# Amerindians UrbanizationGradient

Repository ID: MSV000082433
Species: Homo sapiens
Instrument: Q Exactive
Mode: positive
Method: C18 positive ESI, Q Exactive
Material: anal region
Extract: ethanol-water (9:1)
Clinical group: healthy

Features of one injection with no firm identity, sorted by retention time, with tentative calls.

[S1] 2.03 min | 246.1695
228.196,100
132.066,97
99.044,94 (C5H7O2+)
123.081,88
153.091,86 (C9H13O2+)
211.133,84 (C12H19O3+)
109.065,81 (C7H9O+)
183.102,72 (C10H15O3+)
165.091,68 (C10H13O2+)
81.070,66 (C6H9+)
167.107,59 (C10H15O2+)
125.096,56
101.060,53 (C5H9O2+)
95.086,53 (C7H11+)
209.118,47
193.122,47 (C12H17O2+)
107.086,47 (C8H11+)
169.086,46 (C9H13O3+)
95.049,46 (C6H7O+)
125.060,44 (C7H9O2+)
211.097,40
151.112,40 (C10H15O+)
105.070,40 (C8H9+)
229.107,38
111.080,37 (C7H11O+)
93.070,37 (C7H9+)
71.050,36 (C4H7O+)
119.086,34 (C9H11+)
135.081,34 (C9H11O+)
86.060,31
84.960,30
79.055,30 (C6H7+)
141.091,29 (C8H13O2+)
97.065,29 (C6H9O+)
55.055,29 (C4H7+)
175.112,28 (C12H15O+)
-> Ion formula probably C12H24NO4+. Estimated probability 0.71.

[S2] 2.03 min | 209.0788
209.079,100 (C9H14NaO4+ precursor)
84.960,38
123.081,22
151.112,18
71.050,17 (C4H7O+)
143.997,16
133.101,16
119.086,13
109.065,11 (C7H9O+)
149.096,11
99.044,11 (C5H7O2+)
105.070,10 (C8H9+)
102.970,9
121.101,9
173.133,9
107.086,9 (C8H11+)
93.070,8 (C7H9+)
131.086,8
149.060,7 (C9H9O2+)
85.065,7 (C5H9O+)
150.100,6
95.086,6 (C7H11+)
95.049,6 (C6H7O+)
135.081,6 (C9H11O+)
149.133,6
177.055,6
151.076,6 (C9H11O2+)
121.065,5 (C8H9O+)
109.101,5
191.143,5
145.101,5
191.107,5
125.986,5
166.057,4
55.018,4 (C3H3O+)
81.070,4 (C6H9+)
-> Ion formula probably C9H14NaO4+. Estimated probability 0.56.

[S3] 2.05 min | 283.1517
283.152,100 (C13H24NaO5+ precursor)
265.141,26 (C13H22NaO4+)
247.144,2
99.044,2 (C5H7O2+)
261.065,1
266.145,1
243.054,1
95.049,1
123.080,1
259.026,1
112.087,1
70.065,1
215.059,1
205.121,1
241.015,1
109.065,1
95.085,1
187.112,1
207.101,1
165.090,1
183.102,1
-> Likely formula C13H24O5 ([M+Na]+, ion C13H24NaO5+). Estimated probability 0.79.

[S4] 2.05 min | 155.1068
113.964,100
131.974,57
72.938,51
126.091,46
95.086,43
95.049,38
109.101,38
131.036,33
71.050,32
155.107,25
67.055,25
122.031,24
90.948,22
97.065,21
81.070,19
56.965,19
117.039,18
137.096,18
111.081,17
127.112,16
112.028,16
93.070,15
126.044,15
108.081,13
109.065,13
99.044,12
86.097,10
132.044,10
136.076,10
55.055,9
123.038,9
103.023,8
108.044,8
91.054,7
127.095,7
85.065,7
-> Likely formula C9H14O2 ([M+H]+, ion C9H15O2+). Some main peaks are unassigned, so the spectrum may be mixed.

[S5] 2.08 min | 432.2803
89.060,100 (C4H9O2+)
133.086,63
177.112,17 (C8H17O4+)
415.254,12 (C18H39O10+)
87.044,5 (C4H7O2+)
221.138,2
131.070,2
107.070,2
90.063,2
327.201,2
371.228,2
134.089,1
283.176,1
-> [M+NH4]+ of C18H38O10, probably Nonaethylene glycol, OCCOCCOCCOCCOCCOCCOCCOCCOCCO. Likely class: Organooxygen compounds. Estimated probability 0.88.
Possible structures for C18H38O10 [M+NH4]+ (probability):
  Nonaethylene glycol, OCCOCCOCCOCCOCCOCCOCCOCCOCCO 88%
  other 12%

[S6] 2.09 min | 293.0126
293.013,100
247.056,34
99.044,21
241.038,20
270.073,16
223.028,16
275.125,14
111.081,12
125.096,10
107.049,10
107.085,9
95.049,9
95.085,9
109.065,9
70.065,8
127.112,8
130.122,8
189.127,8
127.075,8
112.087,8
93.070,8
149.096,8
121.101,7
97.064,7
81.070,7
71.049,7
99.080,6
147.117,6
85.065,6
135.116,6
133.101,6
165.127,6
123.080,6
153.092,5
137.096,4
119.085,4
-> Ion formula probably C9H10N4NaO2S2+. This ion alone may not settle the call.

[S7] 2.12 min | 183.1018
113.964,100
123.081,60
99.044,54 (C5H7O2+)
165.091,51 (C10H13O2+)
131.974,47
125.060,41 (C7H9O2+)
183.102,34 (C10H15O3+ precursor)
95.086,33 (C7H11+)
137.096,30 (C9H13O+)
119.086,28 (C9H11+)
165.139,26
159.969,25
107.049,25 (C7H7O+)
95.049,24 (C6H7O+)
147.081,21 (C10H11O+)
97.065,21 (C6H9O+)
123.044,21 (C7H7O2+)
93.070,20 (C7H9+)
81.070,19 (C6H9+)
141.959,18
142.065,16
155.107,15 (C9H15O2+)
109.101,14 (C8H13+)
71.049,13 (C4H7O+)
151.070,12
127.076,12 (C7H11O2+)
72.937,11
56.965,10
133.029,8
141.091,8 (C8H13O2+)
105.070,8 (C8H9+)
90.948,7
95.060,7
67.055,7 (C5H7+)
155.070,6 (C8H11O3+)
109.065,6 (C7H9O+)
-> Likely formula C10H14O3 ([M+H]+, ion C10H15O3+). Estimated probability 0.82.

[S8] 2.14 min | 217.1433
97.101,100 (C7H13+)
217.144,90 (C11H21O4+ precursor)
55.055,58 (C4H7+)
125.096,58
107.086,43 (C8H11+)
83.086,39 (C6H11+)
79.055,36 (C6H7+)
150.028,36
156.012,34
189.996,33
57.034,26 (C3H5O+)
182.009,24
81.070,21 (C6H9+)
67.055,16 (C5H7+)
69.070,16 (C5H9+)
108.044,14
171.985,13
93.058,12
183.102,12 (C10H15O3+)
208.007,9
56.965,9
153.091,8 (C9H13O2+)
107.061,8
95.086,8 (C7H11+)
69.034,7 (C4H5O+)
83.049,7 (C5H7O+)
163.112,7 (C11H15O+)
92.049,6
135.081,6 (C9H11O+)
95.049,6 (C6H7O+)
181.123,6 (C11H17O2+)
99.044,6 (C5H7O2+)
143.107,6 (C8H15O2+)
141.022,6
93.070,5 (C7H9+)
111.081,5 (C7H11O+)
-> Tentatively the lipid MG 8:0;O (C11H22O5, [M+H-H2O]+). Estimated probability 0.63.

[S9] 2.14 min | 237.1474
111.081,100 (C7H11O+)
89.060,24
221.118,22 (C13H17O3+)
99.044,22 (C5H7O2+)
109.065,20 (C7H9O+)
123.081,19
179.107,18 (C11H15O2+)
135.081,18 (C9H11O+)
95.049,17 (C6H7O+)
97.065,16 (C6H9O+)
153.091,16 (C9H13O2+)
95.086,15 (C7H11+)
181.122,14 (C11H17O2+)
85.065,14 (C5H9O+)
107.086,14 (C8H11+)
125.096,13
221.154,13
135.101,13 (C6H15O3+)
161.097,13 (C11H13O+)
133.101,13
99.080,12 (C6H11O+)
81.070,12 (C6H9+)
203.107,11 (C13H15O2+)
71.050,11 (C4H7O+)
93.070,11 (C7H9+)
105.070,11 (C8H9+)
181.086,11 (C10H13O3+)
215.059,10
163.076,10 (C10H11O2+)
119.086,9 (C9H11+)
151.112,9 (C10H15O+)
141.091,9 (C8H13O2+)
175.112,9 (C12H15O+)
137.096,9 (C9H13O+)
121.101,8
121.065,8 (C8H9O+)
-> Ion formula probably C14H21O3+. Estimated probability 0.63.
Possible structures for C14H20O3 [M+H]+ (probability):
  CC(=O)C=C(C)C12OOC(C=C1C)CC2(C)C 26%
  CC(=O)C=C(C)C12OC1(C)C1OC1CC2(C)C 3%
  other 71%

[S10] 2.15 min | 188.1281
170.118,100 (C9H16NO2+)
125.096,50
107.086,40 (C8H11+)
97.101,36 (C7H13+)
153.091,32 (C9H13O2+)
135.081,30 (C9H11O+)
123.081,28
83.086,25 (C6H11+)
142.123,22 (C8H16NO+)
170.060,15
79.055,14 (C6H7+)
81.070,14 (C6H9+)
124.112,13 (C8H14N+)
95.086,13 (C7H11+)
93.070,12 (C7H9+)
55.055,11 (C4H7+)
67.055,9 (C5H7+)
111.081,8 (C7H11O+)
152.107,8 (C9H14NO+)
141.091,7 (C8H13O2+)
124.084,6
56.965,6
171.102,6 (C9H15O3+)
151.076,6
129.070,6
105.070,6 (C8H9+)
171.121,5
69.070,4
109.101,4
69.034,4
57.034,3
169.086,3
88.022,3
160.076,3
126.100,3
97.065,3
-> [M+H]+ of C9H17NO3; best candidate, uncertain: 9-amino-9-oxononanoic acid, NC(=O)CCCCCCCC(=O)O. Likely class: Fatty Acyls. Estimated probability 0.50.
Possible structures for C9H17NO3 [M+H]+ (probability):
  9-amino-9-oxononanoic acid, NC(=O)CCCCCCCC(=O)O 50%
  8-amino-7-oxononanoic acid, CC(N)C(=O)CCCCCC(=O)O 7%
  8-amino-2-methyl-8-oxooctanoic acid, CC(CCCCCC(N)=O)C(=O)O 5%
  other 38%

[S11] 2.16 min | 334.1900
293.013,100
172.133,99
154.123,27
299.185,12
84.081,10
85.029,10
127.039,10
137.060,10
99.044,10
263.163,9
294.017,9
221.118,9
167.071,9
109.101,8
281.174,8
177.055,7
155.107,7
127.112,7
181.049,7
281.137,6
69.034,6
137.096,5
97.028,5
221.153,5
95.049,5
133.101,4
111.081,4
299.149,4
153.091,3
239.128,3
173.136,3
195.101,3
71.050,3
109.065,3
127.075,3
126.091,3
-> Low-mass fragments fit 172.133 C9H18NO2+, 155.107 C9H15O2+, 154.123 C9H16NO+, 137.096 C9H13O+, 127.112 C8H15O+, 127.039 C6H7O3+, 109.101 C8H13+, 99.044 C5H7O2+, 97.028 C5H5O2+, 85.029 C4H5O2+, 84.081 C5H10N+, 69.034 C4H5O+.

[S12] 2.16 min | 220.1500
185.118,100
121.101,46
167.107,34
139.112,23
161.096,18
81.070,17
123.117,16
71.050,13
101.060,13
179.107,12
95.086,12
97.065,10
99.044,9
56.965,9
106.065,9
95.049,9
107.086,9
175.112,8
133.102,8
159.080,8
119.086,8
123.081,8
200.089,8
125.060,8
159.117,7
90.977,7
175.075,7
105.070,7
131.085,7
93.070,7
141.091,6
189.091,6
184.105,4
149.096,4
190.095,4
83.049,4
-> Low-mass fragments fit 71.050 C4H7O+.

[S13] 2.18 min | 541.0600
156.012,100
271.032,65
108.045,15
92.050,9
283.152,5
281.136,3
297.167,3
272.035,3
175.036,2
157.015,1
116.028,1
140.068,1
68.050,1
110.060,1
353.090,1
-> Possibly a dimer of the ion at 271.032. Low-mass fragments fit 108.045 C6H6NO+, 92.050 C6H6N+.

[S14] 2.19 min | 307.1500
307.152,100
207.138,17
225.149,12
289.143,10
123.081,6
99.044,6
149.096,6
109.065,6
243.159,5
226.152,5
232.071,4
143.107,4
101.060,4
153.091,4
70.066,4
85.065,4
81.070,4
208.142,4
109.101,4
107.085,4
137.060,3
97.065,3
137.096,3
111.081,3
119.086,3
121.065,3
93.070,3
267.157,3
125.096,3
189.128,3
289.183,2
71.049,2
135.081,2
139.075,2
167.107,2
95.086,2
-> Low-mass fragments fit 149.096 C10H13O+, 143.107 C8H15O2+, 137.096 C9H13O+, 135.081 C9H11O+, 121.065 C8H9O+, 119.086 C9H11+, 111.081 C7H11O+, 109.101 C8H13+, 109.065 C7H9O+, 107.085 C8H11+, 101.060 C5H9O2+, 99.044 C5H7O2+, 97.065 C6H9O+, 95.086 C7H11+, 93.070 C7H9+, 85.065 C5H9O+, 81.070 C6H9+, 71.049 C4H7O+, 70.066 C4H8N+.

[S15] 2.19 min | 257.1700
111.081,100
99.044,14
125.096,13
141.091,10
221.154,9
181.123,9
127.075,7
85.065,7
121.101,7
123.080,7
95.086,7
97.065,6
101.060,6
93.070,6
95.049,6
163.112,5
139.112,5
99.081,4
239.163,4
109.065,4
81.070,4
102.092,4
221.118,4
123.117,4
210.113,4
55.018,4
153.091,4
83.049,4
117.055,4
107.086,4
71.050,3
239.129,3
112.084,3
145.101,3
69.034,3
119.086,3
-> Low-mass fragments fit 139.112 C9H15O+, 111.081 C7H11O+, 97.065 C6H9O+, 95.086 C7H11+, 95.049 C6H7O+, 93.070 C7H9+, 85.065 C5H9O+.

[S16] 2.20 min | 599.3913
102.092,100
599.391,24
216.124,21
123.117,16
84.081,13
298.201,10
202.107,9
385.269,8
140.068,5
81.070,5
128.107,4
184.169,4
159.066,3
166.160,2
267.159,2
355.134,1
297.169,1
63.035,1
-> Formula candidates: C31H55N2O9+, score 0.44. Low-mass fragments fit 123.117 C9H15+, 102.092 C5H12NO+, 84.081 C5H10N+.
